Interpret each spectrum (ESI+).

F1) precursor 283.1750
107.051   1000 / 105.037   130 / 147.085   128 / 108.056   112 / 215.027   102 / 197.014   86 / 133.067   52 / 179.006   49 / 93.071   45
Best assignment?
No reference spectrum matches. Tentative formulas, best first: C16H27O2S+, score 0.23. It comes off at 4.1 min.

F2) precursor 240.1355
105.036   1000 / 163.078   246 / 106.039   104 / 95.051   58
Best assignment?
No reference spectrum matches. Tentative formulas, best first: C11H18N3O3+, score 0.21. It comes off at 4.5 min.

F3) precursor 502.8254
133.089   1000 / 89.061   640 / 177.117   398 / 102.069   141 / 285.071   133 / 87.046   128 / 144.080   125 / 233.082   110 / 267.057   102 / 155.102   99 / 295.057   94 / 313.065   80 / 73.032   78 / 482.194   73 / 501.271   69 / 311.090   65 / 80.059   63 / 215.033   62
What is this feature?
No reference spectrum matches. No confident formula. Low-mass fragments fit 89.061 C4H9O2+, 87.046 C4H7O2+. It comes off at 3.9 min.

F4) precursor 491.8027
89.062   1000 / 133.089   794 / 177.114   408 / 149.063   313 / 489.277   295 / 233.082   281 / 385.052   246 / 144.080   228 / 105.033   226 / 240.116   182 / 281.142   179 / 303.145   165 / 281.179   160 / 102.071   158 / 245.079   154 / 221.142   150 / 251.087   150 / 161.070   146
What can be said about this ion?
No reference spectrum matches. No confident formula. Low-mass fragments fit 89.062 C4H9O2+. It comes off at 3.9 min.

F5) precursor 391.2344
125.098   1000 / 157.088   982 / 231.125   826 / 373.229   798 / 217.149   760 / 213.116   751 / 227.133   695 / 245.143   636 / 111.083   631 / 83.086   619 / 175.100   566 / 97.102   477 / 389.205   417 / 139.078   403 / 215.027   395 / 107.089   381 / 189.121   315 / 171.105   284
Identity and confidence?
Tentative composition C19H35O8+. This scan alone may not settle the call. It comes off at 4.4 min.

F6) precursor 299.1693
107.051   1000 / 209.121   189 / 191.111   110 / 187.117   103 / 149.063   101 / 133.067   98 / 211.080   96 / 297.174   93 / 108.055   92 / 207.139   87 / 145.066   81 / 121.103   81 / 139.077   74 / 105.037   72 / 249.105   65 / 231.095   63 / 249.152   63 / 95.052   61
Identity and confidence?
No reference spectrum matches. Tentative formulas, best first: C16H27O3S+, score 0.11. Low-mass fragments fit 121.103 C9H13+. It comes off at 3.6 min.

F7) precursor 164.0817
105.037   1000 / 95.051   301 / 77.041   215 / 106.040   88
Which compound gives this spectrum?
Tentative composition C8H10N3O+. Some main peaks are unassigned, so the spectrum may be mixed. It comes off at 4.6 min.

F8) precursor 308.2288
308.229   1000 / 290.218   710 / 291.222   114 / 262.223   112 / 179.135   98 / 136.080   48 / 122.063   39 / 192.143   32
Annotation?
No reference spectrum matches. No confident formula. Neutral losses: H2O to 290.218, CH2O2 to 262.223. It comes off at 4.2 min.

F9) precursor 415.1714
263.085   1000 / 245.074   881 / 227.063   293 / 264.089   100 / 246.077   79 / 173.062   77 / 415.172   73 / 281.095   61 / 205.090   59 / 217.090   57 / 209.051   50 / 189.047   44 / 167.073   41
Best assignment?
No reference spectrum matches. Tentative formulas, best first: C22H27N2O4S+, score 0.11. It comes off at 3.5 min.

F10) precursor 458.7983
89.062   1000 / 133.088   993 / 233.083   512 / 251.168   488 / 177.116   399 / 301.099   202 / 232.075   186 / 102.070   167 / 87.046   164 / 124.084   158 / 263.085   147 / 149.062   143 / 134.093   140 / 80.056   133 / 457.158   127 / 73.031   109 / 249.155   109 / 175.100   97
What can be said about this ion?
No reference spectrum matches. No confident formula. Low-mass fragments fit 89.062 C4H9O2+, 87.046 C4H7O2+. It comes off at 3.8 min.

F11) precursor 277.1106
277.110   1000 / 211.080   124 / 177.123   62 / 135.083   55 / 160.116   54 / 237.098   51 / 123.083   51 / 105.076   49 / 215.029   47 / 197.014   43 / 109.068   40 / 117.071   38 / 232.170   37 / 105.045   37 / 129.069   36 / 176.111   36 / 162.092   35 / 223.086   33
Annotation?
Tentative composition C15H17O5+. This scan alone may not settle the call. It comes off at 3.9 min.

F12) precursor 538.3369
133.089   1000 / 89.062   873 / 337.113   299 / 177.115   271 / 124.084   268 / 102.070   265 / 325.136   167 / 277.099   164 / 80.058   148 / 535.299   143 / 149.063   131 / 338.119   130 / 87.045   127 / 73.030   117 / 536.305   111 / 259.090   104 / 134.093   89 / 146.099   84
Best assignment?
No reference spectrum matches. No confident formula. Low-mass fragments fit 89.062 C4H9O2+, 87.045 C4H7O2+, 73.030 C3H5O2+. It comes off at 4.0 min.

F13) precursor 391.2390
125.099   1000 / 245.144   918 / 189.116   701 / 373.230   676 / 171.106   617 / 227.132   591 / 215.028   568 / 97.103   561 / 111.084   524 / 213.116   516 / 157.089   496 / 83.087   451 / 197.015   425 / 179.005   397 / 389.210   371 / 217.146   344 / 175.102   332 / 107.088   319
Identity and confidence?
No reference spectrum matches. Tentative formulas, best first: C17H35N4O4S+, score 0.11. Neutral losses: H2O to 373.230. Low-mass fragments fit 125.099 C8H13O+, 107.088 C8H11+, 97.103 C7H13+, 83.087 C6H11+. It comes off at 4.4 min.

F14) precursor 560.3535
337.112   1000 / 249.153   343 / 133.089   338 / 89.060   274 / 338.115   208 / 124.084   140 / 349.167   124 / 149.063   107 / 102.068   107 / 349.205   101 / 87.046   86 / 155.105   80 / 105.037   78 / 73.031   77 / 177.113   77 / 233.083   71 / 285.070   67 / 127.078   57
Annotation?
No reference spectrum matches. No confident formula. Low-mass fragments fit 89.060 C4H9O2+, 87.046 C4H7O2+, 73.031 C3H5O2+. It comes off at 4.0 min.

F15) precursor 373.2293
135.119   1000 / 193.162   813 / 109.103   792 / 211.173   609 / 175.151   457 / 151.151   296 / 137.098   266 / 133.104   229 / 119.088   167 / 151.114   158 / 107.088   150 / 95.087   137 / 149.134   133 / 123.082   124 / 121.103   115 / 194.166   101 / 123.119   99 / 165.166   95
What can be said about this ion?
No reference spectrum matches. No confident formula. Low-mass fragments fit 165.166 C12H21+, 149.134 C11H17+, 135.119 C10H15+, 123.119 C9H15+, 121.103 C9H13+, 109.103 C8H13+, 95.087 C7H11+. It comes off at 3.6 min.

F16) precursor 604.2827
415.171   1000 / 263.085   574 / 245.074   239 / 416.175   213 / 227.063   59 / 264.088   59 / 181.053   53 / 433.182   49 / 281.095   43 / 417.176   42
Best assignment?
Tentative composition C30H39N5NaO7+. This ion alone may not settle the call. It comes off at 3.5 min.

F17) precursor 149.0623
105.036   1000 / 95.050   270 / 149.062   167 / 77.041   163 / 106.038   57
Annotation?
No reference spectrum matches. Tentative formulas, best first: C6H13O2S+, score 0.28. It comes off at 4.6 min.

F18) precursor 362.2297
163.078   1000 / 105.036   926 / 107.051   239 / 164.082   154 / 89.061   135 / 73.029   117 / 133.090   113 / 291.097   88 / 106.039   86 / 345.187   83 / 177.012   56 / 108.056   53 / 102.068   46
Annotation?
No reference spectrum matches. No confident formula. Low-mass fragments fit 89.061 C4H9O2+, 73.029 C3H5O2+. It comes off at 3.6 min.

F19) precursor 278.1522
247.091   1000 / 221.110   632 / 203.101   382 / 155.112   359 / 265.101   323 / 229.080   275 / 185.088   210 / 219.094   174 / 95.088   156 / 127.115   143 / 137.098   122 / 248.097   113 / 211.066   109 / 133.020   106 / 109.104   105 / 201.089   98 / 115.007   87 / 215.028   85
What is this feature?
Ion formula C17H21NNaO+; adduct and structure open. This ion alone may not settle the call. Some main peaks are unassigned, so the spectrum may be mixed. It comes off at 4.2 min.

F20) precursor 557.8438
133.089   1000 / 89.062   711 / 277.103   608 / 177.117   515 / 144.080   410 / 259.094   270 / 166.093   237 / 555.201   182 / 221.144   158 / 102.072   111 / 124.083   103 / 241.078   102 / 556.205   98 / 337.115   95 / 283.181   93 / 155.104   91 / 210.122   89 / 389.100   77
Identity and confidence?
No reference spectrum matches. No confident formula. Low-mass fragments fit 89.062 C4H9O2+. It comes off at 4.0 min.

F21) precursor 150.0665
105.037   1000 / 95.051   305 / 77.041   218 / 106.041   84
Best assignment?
C7H8N3O+; most likely C7H7N3O as [M+H]+. No structure assigned. Some main peaks are unassigned, so the spectrum may be mixed. It comes off at 3.7 min.

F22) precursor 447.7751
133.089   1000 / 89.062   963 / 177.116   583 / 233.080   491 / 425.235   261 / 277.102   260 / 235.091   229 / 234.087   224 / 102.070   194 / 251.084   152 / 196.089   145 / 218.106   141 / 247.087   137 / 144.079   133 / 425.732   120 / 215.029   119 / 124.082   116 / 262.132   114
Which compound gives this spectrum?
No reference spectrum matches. No confident formula. Low-mass fragments fit 89.062 C4H9O2+. It comes off at 3.8 min.

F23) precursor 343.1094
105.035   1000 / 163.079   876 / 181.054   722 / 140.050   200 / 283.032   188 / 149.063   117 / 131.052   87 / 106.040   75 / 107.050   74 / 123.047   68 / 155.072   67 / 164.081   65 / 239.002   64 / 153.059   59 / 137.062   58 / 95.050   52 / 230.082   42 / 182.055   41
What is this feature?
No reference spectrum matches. Tentative formulas, best first: C18H16FN2O4+, score 0.74. Top candidate: [M+H]+ of C18H15FN2O4. Assuming C18H16FN2O4+: main product ions: 149.063 C6H10FO3+, 131.052 C6H8FO2+, 123.047 C4H8FO3+. It comes off at 3.7 min.

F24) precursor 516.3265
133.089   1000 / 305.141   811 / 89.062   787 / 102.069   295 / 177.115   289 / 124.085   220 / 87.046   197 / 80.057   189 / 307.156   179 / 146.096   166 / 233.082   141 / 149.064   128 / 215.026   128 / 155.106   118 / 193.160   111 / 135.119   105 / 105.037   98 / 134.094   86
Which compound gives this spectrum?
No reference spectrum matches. No confident formula. Low-mass fragments fit 135.119 C10H15+, 89.062 C4H9O2+, 87.046 C4H7O2+. It comes off at 4.0 min.

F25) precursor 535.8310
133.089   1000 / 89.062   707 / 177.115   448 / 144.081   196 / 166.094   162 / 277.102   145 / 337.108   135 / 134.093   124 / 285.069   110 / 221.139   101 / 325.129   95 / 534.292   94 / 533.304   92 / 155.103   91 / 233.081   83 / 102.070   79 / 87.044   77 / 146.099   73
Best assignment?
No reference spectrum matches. No confident formula. Low-mass fragments fit 87.044 C4H7O2+. It comes off at 4.0 min.

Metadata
Species: Homo sapiens
Acquired on: maXis
Preparation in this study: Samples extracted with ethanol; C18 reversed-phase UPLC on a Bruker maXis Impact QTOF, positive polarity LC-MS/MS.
Method: C18 RP-UPLC maXis Impact positive mode
Material: oral cavity swab
Clinical group: healthy late preterm infant
MassIVE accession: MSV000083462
